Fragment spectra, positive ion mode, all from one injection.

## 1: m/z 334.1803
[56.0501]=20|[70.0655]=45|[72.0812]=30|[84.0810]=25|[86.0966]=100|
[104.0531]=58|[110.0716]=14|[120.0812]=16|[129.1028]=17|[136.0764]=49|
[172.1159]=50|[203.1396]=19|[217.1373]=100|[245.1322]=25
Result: Tentatively Met-Leu-Ala, CSCCC(N)C(=O)NC(CC(C)C)C(=O)NC(C)C(=O)O or a related isomer (C14H27N3O4S, [M+H]+). tR 1.5 min.
Peak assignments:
56.0501 C3H6N+
70.0655 C4H8N+
72.0812 C4H10N+
84.0810 C5H10N+
86.0966 C5H12N+
104.0531 C4H10NS+
110.0716 C5H8N3+
120.0812 C8H10N+
129.1028 C6H13N2O+
136.0764 C8H10NO+
172.1159 C9H18NS+
203.1396 C9H19N2O3+
217.1373 C10H21N2OS+
245.1322 C11H21N2O2S+
Structure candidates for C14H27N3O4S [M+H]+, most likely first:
13% Met-Leu-Ala, CSCCC(N)C(=O)NC(CC(C)C)C(=O)NC(C)C(=O)O
9% Met-Ile-Ala, CCC(C)C(NC(=O)C(N)CCSC)C(=O)NC(C)C(=O)O
78% something else

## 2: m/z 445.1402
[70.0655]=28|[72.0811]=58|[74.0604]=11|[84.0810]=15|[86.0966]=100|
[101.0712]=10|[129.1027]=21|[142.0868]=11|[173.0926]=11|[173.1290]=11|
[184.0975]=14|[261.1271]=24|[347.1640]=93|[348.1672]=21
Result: Likely formula C15H29N2O9PS ([M+H]+, ion C15H30N2O9PS+). tR 1.5 min.
Peak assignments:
70.0655 C4H8N+
72.0811 C4H10N+
74.0604 C3H8NO+
84.0810 C5H10N+
86.0966 C5H12N+
101.0712 C4H9N2O+
129.1027 C6H13N2O+
142.0868 C7H12NO2+
173.0926 C7H13N2O3+
173.1290 C8H17N2O2+
184.0975 C9H14NO3+
261.1271 C11H21N2O3S+
347.1640 C15H27N2O5S+

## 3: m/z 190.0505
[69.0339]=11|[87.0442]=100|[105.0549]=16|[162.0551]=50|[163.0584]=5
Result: The ion is C10H8NO3+. tR 1.7 min.

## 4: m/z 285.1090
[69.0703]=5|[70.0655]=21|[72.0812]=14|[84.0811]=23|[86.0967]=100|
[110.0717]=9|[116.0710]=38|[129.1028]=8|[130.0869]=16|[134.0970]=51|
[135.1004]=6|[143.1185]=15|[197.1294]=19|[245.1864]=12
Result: Formula candidates: C12H17N2O6+ 0.72. The first would be C12H16N2O6 as [M+H]+. Under C12H17N2O6+: fragment formulas: 197.1294 C10H17N2O2+, 134.0970 C9H12N+, 130.0869 C6H12NO2+, 129.1028 C6H13N2O+, 116.0710 C5H10NO2+, 86.0967 C5H12N+, 84.0811 C5H10N+, 72.0812 C4H10N+, 70.0655 C4H8N+, 69.0703 C5H9+. tR 1.7 min.

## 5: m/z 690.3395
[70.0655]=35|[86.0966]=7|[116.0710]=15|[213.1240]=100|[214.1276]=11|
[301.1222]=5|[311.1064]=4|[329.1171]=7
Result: Likely formula C30H51N5O11S ([M+H]+, ion C30H52N5O11S+). tR 2.0 min.
Peak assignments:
70.0655 C4H8N+
86.0966 C5H12N+
116.0710 C5H10NO2+
213.1240 C10H17N2O3+
Structure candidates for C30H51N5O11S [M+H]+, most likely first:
20% CSCCC(NCC(=O)C(O)C(O)C(O)CO)C(=O)NC(C)C(=O)NC(CC(C)C)C(=O)N1CCCC1C(=O)N1CCCC1C(=O)O (in silico)
80% something else

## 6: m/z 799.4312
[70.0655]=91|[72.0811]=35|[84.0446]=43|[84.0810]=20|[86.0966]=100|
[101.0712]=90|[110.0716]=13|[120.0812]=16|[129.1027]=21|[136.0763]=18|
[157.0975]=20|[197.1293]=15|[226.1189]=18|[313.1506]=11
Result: Likely formula C34H58N10O12 ([M+H]+, ion C34H59N10O12+). tR 2.3 min.
Peak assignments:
70.0655 C4H8N+
72.0811 C4H10N+
84.0446 C4H6NO+
84.0810 C5H10N+
86.0966 C5H12N+
101.0712 C4H9N2O+
110.0716 C5H8N3+
120.0812 C8H10N+
129.1027 C6H13N2O+
136.0763 C8H10NO+
157.0975 C7H13N2O2+
197.1293 C10H17N2O2+
226.1189 C10H16N3O3+

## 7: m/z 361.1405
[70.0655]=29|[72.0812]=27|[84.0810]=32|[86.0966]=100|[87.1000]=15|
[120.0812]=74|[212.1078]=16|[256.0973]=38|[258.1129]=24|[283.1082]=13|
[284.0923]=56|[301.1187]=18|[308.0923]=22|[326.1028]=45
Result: Formula candidates: C18H21N2O6+ 0.32. Precursor loses H2O + NH3 to 326.1028, C2H4O2 to 301.1187. Small ions: 120.0812 C8H10N+, 86.0966 C5H12N+, 84.0810 C5H10N+, 72.0812 C4H10N+, 70.0655 C4H8N+. Possible markers: 120.0812 (phenylalanine immonium), 86.0966 (leucine or isoleucine immonium), 84.0810 (lysine or pipecolate immonium). tR 2.5 min.

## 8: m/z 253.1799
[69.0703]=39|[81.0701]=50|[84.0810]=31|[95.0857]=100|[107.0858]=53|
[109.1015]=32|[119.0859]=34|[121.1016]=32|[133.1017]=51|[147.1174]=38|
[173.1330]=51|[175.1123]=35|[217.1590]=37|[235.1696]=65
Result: Precursor loses H2O to 235.1696, 2 H2O to 217.1590. Small ions: 147.1174 C11H15+, 133.1017 C10H13+, 121.1016 C9H13+, 119.0859 C9H11+, 109.1015 C8H13+, 107.0858 C8H11+, 95.0857 C7H11+, 81.0701 C6H9+, 69.0703 C5H9+. tR 2.5 min.

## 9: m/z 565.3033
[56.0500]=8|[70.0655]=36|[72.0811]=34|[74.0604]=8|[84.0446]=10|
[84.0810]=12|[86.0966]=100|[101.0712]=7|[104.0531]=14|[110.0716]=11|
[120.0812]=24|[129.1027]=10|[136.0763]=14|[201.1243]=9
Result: Formula candidates: C31H41N4O6+ 0.13. Small ions: 136.0763 C8H10NO+, 129.1027 C6H13N2O+, 120.0812 C8H10N+, 110.0716 C5H8N3+, 101.0712 C4H9N2O+, 86.0966 C5H12N+, 84.0810 C5H10N+, 84.0446 C4H6NO+, 74.0604 C3H8NO+, 72.0811 C4H10N+, 70.0655 C4H8N+, 56.0500 C3H6N+. Possible markers: 120.0812 (phenylalanine immonium), 86.0966 (leucine or isoleucine immonium), 70.0655 (proline immonium). tR 2.6 min.

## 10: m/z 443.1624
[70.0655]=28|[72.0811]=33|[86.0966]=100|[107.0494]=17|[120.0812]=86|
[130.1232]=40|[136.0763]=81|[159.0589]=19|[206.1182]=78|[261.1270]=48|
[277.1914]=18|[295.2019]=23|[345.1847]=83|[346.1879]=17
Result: Precursor loses H3PO4 to 345.1847. Small ions: 136.0763 C8H10NO+, 130.1232 C7H16NO+, 120.0812 C8H10N+, 107.0494 C7H7O+, 86.0966 C5H12N+, 72.0811 C4H10N+, 70.0655 C4H8N+. Possible markers: 136.0763 (tyrosine immonium), 120.0812 (phenylalanine immonium), 86.0966 (leucine or isoleucine immonium). tR 2.7 min.

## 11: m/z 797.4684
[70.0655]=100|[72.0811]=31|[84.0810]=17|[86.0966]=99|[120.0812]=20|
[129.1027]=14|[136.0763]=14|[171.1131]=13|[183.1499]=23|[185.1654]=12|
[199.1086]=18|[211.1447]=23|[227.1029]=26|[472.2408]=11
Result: Small ions: 171.1131 C8H15N2O2+, 136.0763 C8H10NO+, 129.1027 C6H13N2O+, 120.0812 C8H10N+, 86.0966 C5H12N+, 84.0810 C5H10N+, 72.0811 C4H10N+, 70.0655 C4H8N+. Possible markers: 120.0812 (phenylalanine immonium), 86.0966 (leucine or isoleucine immonium), 84.0810 (lysine or pipecolate immonium). tR 2.8 min.

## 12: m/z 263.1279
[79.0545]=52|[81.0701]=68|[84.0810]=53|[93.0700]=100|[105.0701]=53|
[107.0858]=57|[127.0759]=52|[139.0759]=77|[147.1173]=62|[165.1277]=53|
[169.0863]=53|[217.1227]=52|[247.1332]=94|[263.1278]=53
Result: Precursor loses CH2O2 to 217.1227. Small ions: 165.1277 C11H17O+, 147.1173 C11H15+, 139.0759 C8H11O2+, 127.0759 C7H11O2+, 107.0858 C8H11+, 105.0701 C8H9+, 93.0700 C7H9+, 84.0810 C5H10N+, 81.0701 C6H9+, 79.0545 C6H7+. Possible markers: 84.0810 (lysine or pipecolate immonium). tR 2.9 min.

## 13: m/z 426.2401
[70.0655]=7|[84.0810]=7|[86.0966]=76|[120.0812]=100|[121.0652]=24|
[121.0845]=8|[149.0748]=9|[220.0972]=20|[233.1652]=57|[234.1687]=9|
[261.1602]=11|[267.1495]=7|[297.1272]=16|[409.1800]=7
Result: Tentatively Leu-Phe-Phe, CC(C)CC(N)C(=O)NC(Cc1ccccc1)C(=O)NC(Cc1ccccc1)C(=O)O or a related isomer (C24H31N3O4, [M+H]+). Class: Polypeptides. tR 3.0 min.
Peak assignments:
70.0655 C4H8N+
84.0810 C5H10N+
86.0966 C5H12N+
120.0812 C8H10N+
121.0652 C8H9O+
220.0972 C12H14NO3+
233.1652 C14H21N2O+
261.1602 C15H21N2O2+
267.1495 C17H19N2O+
297.1272 C22H17O+
Structure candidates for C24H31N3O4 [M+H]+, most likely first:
13% Ile-Phe-Phe, CCC(C)C(N)C(=O)NC(Cc1ccccc1)C(=O)NC(Cc1ccccc1)C(=O)O
11% Leu-Phe-Phe, CC(C)CC(N)C(=O)NC(Cc1ccccc1)C(=O)NC(Cc1ccccc1)C(=O)O
76% something else

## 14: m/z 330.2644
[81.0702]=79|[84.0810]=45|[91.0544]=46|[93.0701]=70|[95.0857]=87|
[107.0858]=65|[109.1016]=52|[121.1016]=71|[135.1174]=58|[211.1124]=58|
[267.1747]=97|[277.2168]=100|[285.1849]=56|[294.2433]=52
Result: Best ion formula, uncertain: C18H36NO4+. tR 3.2 min.
Peak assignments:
81.0702 C6H9+
84.0810 C5H10N+
91.0544 C7H7+
93.0701 C7H9+
95.0857 C7H11+
107.0858 C8H11+
109.1016 C8H13+
121.1016 C9H13+
135.1174 C10H15+
277.2168 C18H29O2+
294.2433 C18H32NO2+

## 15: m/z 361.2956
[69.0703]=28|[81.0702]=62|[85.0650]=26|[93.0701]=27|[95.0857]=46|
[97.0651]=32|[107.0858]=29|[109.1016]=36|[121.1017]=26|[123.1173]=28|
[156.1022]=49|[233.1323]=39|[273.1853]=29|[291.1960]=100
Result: Small ions: 156.1022 C8H14NO2+, 123.1173 C9H15+, 121.1017 C9H13+, 109.1016 C8H13+, 107.0858 C8H11+, 97.0651 C6H9O+, 95.0857 C7H11+, 93.0701 C7H9+, 85.0650 C5H9O+, 81.0702 C6H9+, 69.0703 C5H9+. tR 3.2 min.

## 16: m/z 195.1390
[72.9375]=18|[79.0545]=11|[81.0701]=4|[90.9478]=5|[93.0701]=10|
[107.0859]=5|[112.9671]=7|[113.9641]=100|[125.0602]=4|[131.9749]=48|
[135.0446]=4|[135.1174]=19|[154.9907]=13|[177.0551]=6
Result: Likely formula C12H18O2 ([M+H]+, ion C12H19O2+). Much of the strong signal is not assigned to this ion. tR 3.3 min.

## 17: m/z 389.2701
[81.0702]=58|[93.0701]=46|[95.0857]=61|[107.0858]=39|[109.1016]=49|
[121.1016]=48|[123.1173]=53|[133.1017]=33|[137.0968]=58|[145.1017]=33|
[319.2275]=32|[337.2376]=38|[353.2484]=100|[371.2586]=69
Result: Precursor loses 2 H2O to 353.2484. Small ions: 145.1017 C11H13+, 137.0968 C9H13O+, 133.1017 C10H13+, 123.1173 C9H15+, 121.1016 C9H13+, 109.1016 C8H13+, 107.0858 C8H11+, 95.0857 C7H11+, 93.0701 C7H9+, 81.0702 C6H9+. tR 3.4 min.

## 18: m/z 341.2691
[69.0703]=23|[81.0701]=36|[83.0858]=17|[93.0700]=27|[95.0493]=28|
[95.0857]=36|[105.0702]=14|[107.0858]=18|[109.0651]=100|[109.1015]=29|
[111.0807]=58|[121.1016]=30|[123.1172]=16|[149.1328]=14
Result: Small ions: 149.1328 C11H17+, 123.1172 C9H15+, 121.1016 C9H13+, 111.0807 C7H11O+, 109.1015 C8H13+, 109.0651 C7H9O+, 107.0858 C8H11+, 105.0702 C8H9+, 95.0857 C7H11+, 95.0493 C6H7O+, 93.0700 C7H9+, 83.0858 C6H11+, 81.0701 C6H9+, 69.0703 C5H9+. tR 3.4 min.

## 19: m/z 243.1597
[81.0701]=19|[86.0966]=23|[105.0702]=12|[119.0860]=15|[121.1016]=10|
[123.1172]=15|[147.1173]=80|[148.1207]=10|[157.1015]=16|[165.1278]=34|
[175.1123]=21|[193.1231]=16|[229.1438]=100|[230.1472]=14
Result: Small ions: 165.1278 C11H17O+, 123.1172 C9H15+, 121.1016 C9H13+, 86.0966 C5H12N+, 81.0701 C6H9+. Possible markers: 86.0966 (leucine or isoleucine immonium). tR 3.5 min.

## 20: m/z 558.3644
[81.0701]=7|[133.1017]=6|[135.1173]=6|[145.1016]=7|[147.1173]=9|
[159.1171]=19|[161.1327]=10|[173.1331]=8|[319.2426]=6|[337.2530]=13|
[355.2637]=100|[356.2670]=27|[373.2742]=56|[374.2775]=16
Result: Likely formula C29H48O9 ([M+NH4]+, ion C29H52NO9+). Much of the strong signal is not assigned to this ion. tR 3.7 min.

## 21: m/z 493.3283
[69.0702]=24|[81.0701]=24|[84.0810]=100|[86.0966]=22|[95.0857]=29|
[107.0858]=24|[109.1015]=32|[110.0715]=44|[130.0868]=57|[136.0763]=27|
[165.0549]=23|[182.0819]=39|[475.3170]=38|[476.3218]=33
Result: Likely formula C27H44N2O6 ([M+H]+, ion C27H45N2O6+). tR 3.7 min.
Peak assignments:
69.0702 C5H9+
81.0701 C6H9+
84.0810 C5H10N+
86.0966 C5H12N+
95.0857 C7H11+
107.0858 C8H11+
109.1015 C8H13+
130.0868 C6H12NO2+
136.0763 C8H10NO+
165.0549 C9H9O3+
182.0819 C9H12NO3+
475.3170 C27H43N2O5+

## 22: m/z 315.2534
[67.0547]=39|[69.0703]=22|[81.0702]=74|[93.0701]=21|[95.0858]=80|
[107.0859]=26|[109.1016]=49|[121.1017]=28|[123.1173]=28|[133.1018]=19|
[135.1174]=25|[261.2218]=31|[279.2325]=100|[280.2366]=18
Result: A weak lead: FA 18:1;O2, C18H34O4, [M+H]+. tR 3.7 min.
Peak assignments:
67.0547 C5H7+
69.0703 C5H9+
81.0702 C6H9+
93.0701 C7H9+
95.0858 C7H11+
107.0859 C8H11+
109.1016 C8H13+
121.1017 C9H13+
123.1173 C9H15+
133.1018 C10H13+
135.1174 C10H15+
261.2218 C18H29O+
279.2325 C18H31O2+

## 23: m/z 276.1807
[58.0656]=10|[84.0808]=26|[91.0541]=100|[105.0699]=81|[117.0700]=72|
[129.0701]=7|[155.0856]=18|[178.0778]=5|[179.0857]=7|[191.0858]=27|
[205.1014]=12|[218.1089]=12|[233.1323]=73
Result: Best ion formula, uncertain: C13H26NO5+. A better scan would help confirm this. tR 3.8 min.
Peak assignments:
91.0541 C7H7+
105.0699 C8H9+
117.0700 C9H9+
129.0701 C10H9+

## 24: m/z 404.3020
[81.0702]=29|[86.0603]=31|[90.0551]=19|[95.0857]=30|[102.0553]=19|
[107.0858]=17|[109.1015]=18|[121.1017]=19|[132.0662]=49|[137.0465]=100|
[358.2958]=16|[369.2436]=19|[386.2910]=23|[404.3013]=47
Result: Precursor loses H2O to 386.2910. Small ions: 137.0465 C5H5N4O+, 132.0662 C5H10NO3+, 121.1017 C9H13+, 109.1015 C8H13+, 107.0858 C8H11+, 102.0553 C4H8NO2+, 95.0857 C7H11+, 90.0551 C3H8NO2+, 86.0603 C4H8NO+, 81.0702 C6H9+. tR 4.0 min.

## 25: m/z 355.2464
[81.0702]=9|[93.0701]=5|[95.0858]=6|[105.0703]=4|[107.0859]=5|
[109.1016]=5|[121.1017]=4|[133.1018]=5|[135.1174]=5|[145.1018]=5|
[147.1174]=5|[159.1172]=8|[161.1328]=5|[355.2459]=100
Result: Small ions: 161.1328 C12H17+, 159.1172 C12H15+, 147.1174 C11H15+, 145.1018 C11H13+, 135.1174 C10H15+, 133.1018 C10H13+, 121.1017 C9H13+, 109.1016 C8H13+, 107.0859 C8H11+, 105.0703 C8H9+, 95.0858 C7H11+, 93.0701 C7H9+, 81.0702 C6H9+. tR 4.0 min.

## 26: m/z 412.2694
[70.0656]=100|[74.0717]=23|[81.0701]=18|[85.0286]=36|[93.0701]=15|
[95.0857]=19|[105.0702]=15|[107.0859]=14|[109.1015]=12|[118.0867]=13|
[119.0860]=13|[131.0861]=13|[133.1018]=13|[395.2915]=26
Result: The ion is C22H38NO6+. A better scan would help confirm this. tR 4.1 min.
Peak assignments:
70.0656 C4H8N+
81.0701 C6H9+
85.0286 C4H5O2+
93.0701 C7H9+
95.0857 C7H11+
105.0702 C8H9+
107.0859 C8H11+
109.1015 C8H13+
118.0867 C5H12NO2+
119.0860 C9H11+
131.0861 C10H11+
133.1018 C10H13+

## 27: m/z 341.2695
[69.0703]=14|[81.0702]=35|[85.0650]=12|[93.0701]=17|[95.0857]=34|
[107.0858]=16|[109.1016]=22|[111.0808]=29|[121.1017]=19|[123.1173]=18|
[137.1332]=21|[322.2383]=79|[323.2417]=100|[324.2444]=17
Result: Likely formula C20H36O4 ([M+H]+, ion C20H37O4+). tR 4.1 min.
Peak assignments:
69.0703 C5H9+
81.0702 C6H9+
85.0650 C5H9O+
93.0701 C7H9+
95.0857 C7H11+
107.0858 C8H11+
109.1016 C8H13+
111.0808 C7H11O+
121.1017 C9H13+
123.1173 C9H15+
137.1332 C10H17+

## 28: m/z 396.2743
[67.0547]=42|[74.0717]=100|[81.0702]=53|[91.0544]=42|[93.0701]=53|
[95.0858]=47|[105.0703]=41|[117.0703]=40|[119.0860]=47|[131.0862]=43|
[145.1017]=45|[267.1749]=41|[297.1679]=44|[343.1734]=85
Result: Likely formula C22H34O5 ([M+NH4]+, ion C22H38NO5+). tR 4.2 min.
Peak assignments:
67.0547 C5H7+
81.0702 C6H9+
91.0544 C7H7+
93.0701 C7H9+
95.0858 C7H11+
105.0703 C8H9+
117.0703 C9H9+
119.0860 C9H11+
131.0862 C10H11+
145.1017 C11H13+
267.1749 C19H23O+

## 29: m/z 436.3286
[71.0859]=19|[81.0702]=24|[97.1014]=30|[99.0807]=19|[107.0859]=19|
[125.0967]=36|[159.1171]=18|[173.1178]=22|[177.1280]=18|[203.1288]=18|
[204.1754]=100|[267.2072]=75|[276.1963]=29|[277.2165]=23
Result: Small ions: 173.1178 C9H17O3+, 159.1171 C12H15+, 125.0967 C8H13O+, 107.0859 C8H11+, 99.0807 C6H11O+, 97.1014 C7H13+, 81.0702 C6H9+, 71.0859 C5H11+. tR 4.2 min.

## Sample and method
Species: Mus musculus
MS platform: Q Exactive
Material: feces
Data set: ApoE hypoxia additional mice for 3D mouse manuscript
